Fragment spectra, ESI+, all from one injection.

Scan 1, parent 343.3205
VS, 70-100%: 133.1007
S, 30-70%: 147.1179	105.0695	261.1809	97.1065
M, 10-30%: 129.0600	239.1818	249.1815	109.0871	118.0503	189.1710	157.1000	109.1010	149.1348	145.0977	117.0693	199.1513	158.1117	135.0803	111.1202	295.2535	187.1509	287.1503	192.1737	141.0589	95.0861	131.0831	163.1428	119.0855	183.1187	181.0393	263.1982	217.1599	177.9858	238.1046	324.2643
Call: Tentative composition C21H43O3+. Much of the strong signal is not assigned to this ion. RT = 7.8 min

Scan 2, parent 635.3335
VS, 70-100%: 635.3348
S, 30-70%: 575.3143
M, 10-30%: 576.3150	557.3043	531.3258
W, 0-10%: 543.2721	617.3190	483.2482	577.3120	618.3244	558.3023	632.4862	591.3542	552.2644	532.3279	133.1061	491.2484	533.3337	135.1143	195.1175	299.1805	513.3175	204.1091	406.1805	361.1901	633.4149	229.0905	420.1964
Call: Precursor loses C2H4O2 to 575.3143. Candidate ion formulas, none certain: C36H47N2O8+ (85% of fragment height). RT = 7.9 min

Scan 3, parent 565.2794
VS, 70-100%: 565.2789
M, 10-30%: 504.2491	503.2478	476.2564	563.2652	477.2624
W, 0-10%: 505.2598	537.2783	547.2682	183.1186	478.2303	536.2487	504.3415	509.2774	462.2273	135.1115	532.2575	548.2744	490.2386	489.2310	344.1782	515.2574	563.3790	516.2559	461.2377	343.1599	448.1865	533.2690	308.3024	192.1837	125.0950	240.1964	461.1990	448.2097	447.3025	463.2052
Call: Precursor loses H2O to 547.2682, C2H4O2 to 505.2598. RT = 8.0 min

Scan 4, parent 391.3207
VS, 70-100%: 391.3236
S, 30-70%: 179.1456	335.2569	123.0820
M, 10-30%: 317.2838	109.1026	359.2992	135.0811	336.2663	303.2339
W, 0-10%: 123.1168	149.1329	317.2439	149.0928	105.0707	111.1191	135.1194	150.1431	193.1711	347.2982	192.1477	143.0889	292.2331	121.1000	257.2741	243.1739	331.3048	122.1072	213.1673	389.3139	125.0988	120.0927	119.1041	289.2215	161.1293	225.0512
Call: Precursor loses C4H8 to 335.2569. Small ions: 149.1329 C11H17+, 123.1168 C9H15+, 109.1026 C8H13+, 105.0707 C8H9+. RT = 8.0 min

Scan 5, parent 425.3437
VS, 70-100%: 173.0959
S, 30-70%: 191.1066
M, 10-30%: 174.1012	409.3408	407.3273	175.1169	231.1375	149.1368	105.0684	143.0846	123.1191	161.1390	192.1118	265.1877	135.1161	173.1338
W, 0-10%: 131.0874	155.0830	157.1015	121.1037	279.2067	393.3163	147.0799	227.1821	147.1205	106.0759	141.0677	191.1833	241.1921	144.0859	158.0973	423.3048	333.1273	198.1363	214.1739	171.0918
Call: Tentative composition C29H45O2+. This scan alone may not settle the call. Estimated probability 0.79. RT = 8.1 min.
Fragment ions: m/z 393.3163 C28H41O+ | m/z 231.1375 C15H19O2+ | m/z 191.1066 C12H15O2+ | m/z 173.1338 C13H17+ | m/z 173.0959 C12H13O+ | m/z 157.1015 C12H13+ | m/z 147.0799 C10H11O+ | m/z 143.0846 C11H11+ | m/z 135.1161 C10H15+

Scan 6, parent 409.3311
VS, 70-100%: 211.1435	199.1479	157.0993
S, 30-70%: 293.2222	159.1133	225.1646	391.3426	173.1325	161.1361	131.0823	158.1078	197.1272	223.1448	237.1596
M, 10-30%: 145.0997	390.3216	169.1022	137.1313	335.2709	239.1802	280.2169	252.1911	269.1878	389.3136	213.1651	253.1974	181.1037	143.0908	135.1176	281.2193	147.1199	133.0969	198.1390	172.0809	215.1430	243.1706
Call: Small ions: 173.1325 C13H17+, 169.1022 C13H13+, 135.1176 C10H15+. RT = 8.1 min

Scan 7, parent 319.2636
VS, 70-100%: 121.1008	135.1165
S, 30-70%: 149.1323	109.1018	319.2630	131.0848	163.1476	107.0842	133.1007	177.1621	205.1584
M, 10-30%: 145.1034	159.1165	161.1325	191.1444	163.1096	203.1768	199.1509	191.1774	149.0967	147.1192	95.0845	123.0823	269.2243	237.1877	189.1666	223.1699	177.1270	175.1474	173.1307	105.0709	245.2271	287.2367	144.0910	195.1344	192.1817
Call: Likely formula C21H34O2 ([M+H]+, ion C21H35O2+). Estimated probability 0.72. RT = 8.1 min.
Fragment ions: m/z 319.2630 precursor | m/z 287.2367 C20H31O+ | m/z 245.2271 C18H29+ | m/z 223.1699 C14H23O2+ | m/z 205.1584 C14H21O+ | m/z 191.1444 C13H19O+ | m/z 177.1270 C12H17O+ | m/z 175.1474 C13H19+ | m/z 163.1476 C12H19+ | m/z 161.1325 C12H17+ | m/z 159.1165 C12H15+ | m/z 149.1323 C11H17+ | m/z 149.0967 C10H13O+ | m/z 135.1165 C10H15+ | m/z 133.1007 C10H13+ | m/z 131.0848 C10H11+ | m/z 121.1008 C9H13+ | m/z 109.1018 C8H13+ | m/z 105.0709 C8H9+ | m/z 95.0845 C7H11+

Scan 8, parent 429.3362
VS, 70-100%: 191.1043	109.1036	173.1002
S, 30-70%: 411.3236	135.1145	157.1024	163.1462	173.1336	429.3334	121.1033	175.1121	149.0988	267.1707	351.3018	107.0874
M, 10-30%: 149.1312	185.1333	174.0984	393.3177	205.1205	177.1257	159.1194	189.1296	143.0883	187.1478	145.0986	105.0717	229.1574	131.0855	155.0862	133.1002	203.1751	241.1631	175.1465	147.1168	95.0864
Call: The ion is C28H45O3+. Much of the strong signal is not assigned to this ion. RT = 8.1 min

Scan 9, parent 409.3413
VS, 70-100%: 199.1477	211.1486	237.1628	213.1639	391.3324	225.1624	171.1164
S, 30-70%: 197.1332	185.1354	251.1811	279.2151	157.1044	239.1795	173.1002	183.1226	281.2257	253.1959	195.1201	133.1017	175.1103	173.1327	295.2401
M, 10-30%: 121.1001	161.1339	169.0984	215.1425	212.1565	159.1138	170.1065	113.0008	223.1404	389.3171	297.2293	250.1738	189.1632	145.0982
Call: Precursor loses H2O to 391.3324. Small ions: 173.1327 C13H17+, 133.1017 C10H13+. RT = 8.1 min

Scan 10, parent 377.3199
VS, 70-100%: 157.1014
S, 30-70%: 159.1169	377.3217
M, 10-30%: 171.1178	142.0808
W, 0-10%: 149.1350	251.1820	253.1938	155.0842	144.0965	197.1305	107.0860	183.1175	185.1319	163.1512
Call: Tentative composition C28H41+. Estimated probability 0.75. RT = 8.1 min.
Fragment ions: m/z 377.3217 precursor | m/z 253.1938 C19H25+ | m/z 185.1319 C14H17+ | m/z 183.1175 C14H15+ | m/z 171.1178 C13H15+ | m/z 159.1169 C12H15+ | m/z 157.1014 C12H13+ | m/z 107.0860 C8H11+

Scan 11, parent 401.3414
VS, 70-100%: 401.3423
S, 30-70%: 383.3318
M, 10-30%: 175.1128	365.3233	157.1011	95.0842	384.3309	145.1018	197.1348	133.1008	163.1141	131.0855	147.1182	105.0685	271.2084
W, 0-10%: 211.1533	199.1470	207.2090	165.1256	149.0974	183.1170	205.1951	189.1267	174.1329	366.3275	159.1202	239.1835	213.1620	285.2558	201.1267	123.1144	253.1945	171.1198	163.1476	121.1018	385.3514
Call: Likely formula C27H44O2 ([M+H]+, ion C27H45O2+). Estimated probability 0.85. RT = 8.2 min.
Fragment ions: m/z 401.3423 precursor | m/z 383.3318 C27H43O+ | m/z 365.3233 C27H41+ | m/z 285.2558 C21H33+ | m/z 205.1951 C15H25+ | m/z 201.1267 C14H17O+ | m/z 199.1470 C15H19+ | m/z 189.1267 C13H17O+ | m/z 183.1170 C14H15+ | m/z 175.1128 C12H15O+ | m/z 163.1476 C12H19+ | m/z 157.1011 C12H13+ | m/z 149.0974 C10H13O+ | m/z 147.1182 C11H15+ | m/z 145.1018 C11H13+ | m/z 133.1008 C10H13+ | m/z 131.0855 C10H11+ | m/z 121.1018 C9H13+
Candidates for C27H44O2 [M+H]+, with the chance of each: 7-Oxocholesterol, CC(C)CCCC(C)C1CCC2C3C(=O)C=C4CC(O)CCC4(C)C3CCC12C: 36% | 7-Dehydrocholesterol 5,6-oxide, CC(C)CCCC(C)C1CCC2C3=CC4OC45CC(O)CCC5(C)C3CCC21C: 13% | CC(C)CCCC(C)C1CCC2C3C(=O)C4OC45CCCCC5(C)C3CCC12C: 8% | 5.alpha.Cholest-7-ene-3.beta.ol-6-one, CC(C)CCCC(C)C1CCC2C3=CC(=O)C4CC(O)CCC4(C)C3CCC21C: 6% | CC1=C(C=CC2=CCCC3(C)C2CCC3C(C)CCCC(C)C)CC(O)CC1O: 6% | something else: 31%

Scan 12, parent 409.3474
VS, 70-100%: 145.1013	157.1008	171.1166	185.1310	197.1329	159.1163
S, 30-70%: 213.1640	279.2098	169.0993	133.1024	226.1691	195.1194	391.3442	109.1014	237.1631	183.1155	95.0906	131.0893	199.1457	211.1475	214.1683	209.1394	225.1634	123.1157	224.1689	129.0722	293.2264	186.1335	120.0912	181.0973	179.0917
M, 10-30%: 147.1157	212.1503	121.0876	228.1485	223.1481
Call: Tentative composition C29H45O+. This scan alone may not settle the call. Estimated probability 0.79. RT = 8.2 min.
Fragment ions: m/z 293.2264 C22H29+ | m/z 279.2098 C21H27+ | m/z 237.1631 C18H21+ | m/z 225.1634 C17H21+ | m/z 223.1481 C17H19+ | m/z 213.1640 C16H21+ | m/z 211.1475 C16H19+ | m/z 197.1329 C15H17+ | m/z 183.1155 C14H15+ | m/z 171.1166 C13H15+ | m/z 159.1163 C12H15+ | m/z 157.1008 C12H13+ | m/z 147.1157 C11H15+ | m/z 145.1013 C11H13+ | m/z 133.1024 C10H13+ | m/z 123.1157 C9H15+ | m/z 109.1014 C8H13+

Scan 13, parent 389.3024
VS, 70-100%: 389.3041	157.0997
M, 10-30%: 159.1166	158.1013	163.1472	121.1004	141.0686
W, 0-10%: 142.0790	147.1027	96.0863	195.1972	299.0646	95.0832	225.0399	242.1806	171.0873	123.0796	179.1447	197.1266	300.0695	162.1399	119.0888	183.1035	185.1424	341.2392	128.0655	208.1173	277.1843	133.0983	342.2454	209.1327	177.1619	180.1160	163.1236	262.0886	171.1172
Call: Small ions: 171.1172 C13H15+. Candidate ion formulas, none certain: C23H42NaO3+ (62% of fragment height). RT = 8.3 min

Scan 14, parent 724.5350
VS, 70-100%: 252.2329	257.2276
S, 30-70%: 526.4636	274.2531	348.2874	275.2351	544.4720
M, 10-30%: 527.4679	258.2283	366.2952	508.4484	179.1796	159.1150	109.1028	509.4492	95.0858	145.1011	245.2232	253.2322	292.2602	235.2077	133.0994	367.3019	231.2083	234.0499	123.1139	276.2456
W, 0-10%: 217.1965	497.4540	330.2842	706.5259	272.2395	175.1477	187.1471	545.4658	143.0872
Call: Probably HexCer 35:4;O3, C41H73NO9, as [M+H]+. Estimated probability 0.80. RT = 8.4 min.
Fragment ions: m/z 706.5259 C41H72NO8+ | m/z 544.4720 C35H62NO3+ | m/z 526.4636 C35H60NO2+ | m/z 497.4540 C31H61O4+ | m/z 367.3019 C26H39O+ | m/z 275.2351 C19H31O+ | m/z 274.2531 C19H32N+ | m/z 272.2395 C19H30N+ | m/z 257.2276 C19H29+ | m/z 252.2329 C16H30NO+ | m/z 235.2077 C16H27O+ | m/z 217.1965 C16H25+ | m/z 187.1471 C14H19+ | m/z 179.1796 C13H23+ | m/z 175.1477 C13H19+ | m/z 145.1011 C11H13+ | m/z 95.0858 C7H11+

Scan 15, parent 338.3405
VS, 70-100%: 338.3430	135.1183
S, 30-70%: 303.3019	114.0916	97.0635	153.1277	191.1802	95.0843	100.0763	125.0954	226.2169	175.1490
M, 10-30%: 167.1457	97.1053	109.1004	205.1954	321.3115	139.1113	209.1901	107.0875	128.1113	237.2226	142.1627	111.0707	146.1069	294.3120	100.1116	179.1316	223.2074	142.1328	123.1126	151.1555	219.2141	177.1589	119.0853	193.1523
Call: Probably FA 22:1 amide, C22H43NO, as [M+H]+. RT = 8.4 min

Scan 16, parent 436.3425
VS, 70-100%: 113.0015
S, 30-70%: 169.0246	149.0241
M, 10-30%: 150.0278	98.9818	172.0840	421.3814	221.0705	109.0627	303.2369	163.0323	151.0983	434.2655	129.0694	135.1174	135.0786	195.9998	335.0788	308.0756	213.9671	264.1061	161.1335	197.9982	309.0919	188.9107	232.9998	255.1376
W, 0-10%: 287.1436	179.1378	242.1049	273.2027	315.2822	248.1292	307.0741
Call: Tentative composition C26H46NO4+. Much of the strong signal is not assigned to this ion. RT = 8.5 min

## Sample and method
Species: Oculina patagonica
Mass spectrometer: maXis
Setting: 28 °C
Treatment: coral with the two vibrios in separate membranes
Material: coral tissue
Method: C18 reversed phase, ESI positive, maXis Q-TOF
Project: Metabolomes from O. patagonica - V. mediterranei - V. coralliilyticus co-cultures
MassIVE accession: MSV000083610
